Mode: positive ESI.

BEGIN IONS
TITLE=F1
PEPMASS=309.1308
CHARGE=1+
59.0495 2 C3H7O+
67.0544 1 C5H7+
69.0699 1 C5H9+
81.0698 1 C6H9+
83.0854 1 C6H11+
95.0856 2 C7H11+
98.0602 1
109.1011 1 C8H13+
119.0857 1 C9H11+
136.0619 1
168.0779 2 C9H12O3+•
203.1067 1 C13H15O2+
265.1071 3
309.1307 100 C14H22NaO6+ (precursor)
END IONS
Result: Tentative composition C14H22NaO6+. Elutes at 9.7 min.

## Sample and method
Organism or sample type: Alternaria
Instrument: Q Exactive
Extract: ethyl acetate
Method: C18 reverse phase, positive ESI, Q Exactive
Time: 3 weeks
Material: fungal culture extract
Data set: Chemical and Genetic Fungal Diversity
Keywords: LCMS, ALTERNARIA
